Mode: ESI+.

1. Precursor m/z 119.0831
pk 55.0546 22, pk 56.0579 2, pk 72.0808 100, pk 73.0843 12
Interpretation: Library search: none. Formula: undetermined. The spectrum may be mixed. RT = 67 s Collision energy 40.

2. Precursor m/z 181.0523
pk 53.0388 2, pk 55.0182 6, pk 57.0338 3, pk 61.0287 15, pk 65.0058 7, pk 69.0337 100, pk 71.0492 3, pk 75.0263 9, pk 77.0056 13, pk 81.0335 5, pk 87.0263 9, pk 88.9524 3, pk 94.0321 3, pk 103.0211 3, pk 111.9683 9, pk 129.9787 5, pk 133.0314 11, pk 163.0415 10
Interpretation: Main product ions: 77.0056 C2H5OS+, 69.0337 C4H5O+, 61.0287 C2H5O2+. Likely formula C6H12O4S ([M+H]+, ion C6H13O4S+). Estimated probability 0.84. RT = 66 s Collision energy 40.
Structure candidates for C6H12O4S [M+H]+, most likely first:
  C[S+]([O-])C=CC(O)C(O)CO (in silico), p=7%
  5-(hydroxymethyl)-3-methylsulfanyloxolane-2,4-diol, CSC1C(O)OC(CO)C1O, p=4%
  2-(hydroxymethyl)-4-methylsulfanyloxolane-3,4-diol, CSC1(O)COC(CO)C1O, p=3%
  something else, p=86%

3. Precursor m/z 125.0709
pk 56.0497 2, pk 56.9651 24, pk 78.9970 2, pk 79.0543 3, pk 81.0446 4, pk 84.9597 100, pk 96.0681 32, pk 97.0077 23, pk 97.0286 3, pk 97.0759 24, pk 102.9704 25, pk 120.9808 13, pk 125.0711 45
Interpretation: Likely formula C6H8N2O ([M+H]+, ion C6H9N2O+). Much of the strong signal is not assigned to this ion. RT = 64 s Collision energy 40.

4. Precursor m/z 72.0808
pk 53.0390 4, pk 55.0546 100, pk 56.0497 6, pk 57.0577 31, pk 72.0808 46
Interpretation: Fragments: 56.0497 C3H6N+, 55.0546 C4H7+. Composition C4H10N+; not identified further. Estimated probability 1.00. RT = 67 s Collision energy 40.

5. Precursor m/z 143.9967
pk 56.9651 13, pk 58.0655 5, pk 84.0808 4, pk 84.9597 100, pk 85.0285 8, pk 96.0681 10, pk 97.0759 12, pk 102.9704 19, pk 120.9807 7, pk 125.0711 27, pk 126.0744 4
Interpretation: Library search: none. Formula: undetermined. The spectrum may be mixed. RT = 64 s Collision energy 40.

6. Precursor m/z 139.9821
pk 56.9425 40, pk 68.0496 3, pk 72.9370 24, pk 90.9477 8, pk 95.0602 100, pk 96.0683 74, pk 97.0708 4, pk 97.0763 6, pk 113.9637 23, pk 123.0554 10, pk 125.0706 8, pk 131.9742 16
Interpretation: Reads as inorganic or metal-containing ion. A better scan would help confirm this. Estimated probability 0.78. The spectrum may be mixed. RT = 65 s Collision energy 40.

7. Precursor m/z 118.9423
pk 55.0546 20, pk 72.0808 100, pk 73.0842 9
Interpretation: Reads as iron adduct ion (FeCH3O3+). A better scan would help confirm this. Estimated probability 0.95. The spectrum may be mixed. RT = 66 s Collision energy 40.

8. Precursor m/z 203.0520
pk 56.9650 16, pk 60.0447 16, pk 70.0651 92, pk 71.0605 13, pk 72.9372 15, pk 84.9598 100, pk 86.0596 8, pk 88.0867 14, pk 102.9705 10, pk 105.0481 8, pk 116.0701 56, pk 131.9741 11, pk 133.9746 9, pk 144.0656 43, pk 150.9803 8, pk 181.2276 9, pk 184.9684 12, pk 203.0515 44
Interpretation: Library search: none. Formula: undetermined. RT = 65 s Collision energy 40.

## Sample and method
Species: Canis lupus familiaris
Acquired on: Thermo Q Exactive Orbitrap
This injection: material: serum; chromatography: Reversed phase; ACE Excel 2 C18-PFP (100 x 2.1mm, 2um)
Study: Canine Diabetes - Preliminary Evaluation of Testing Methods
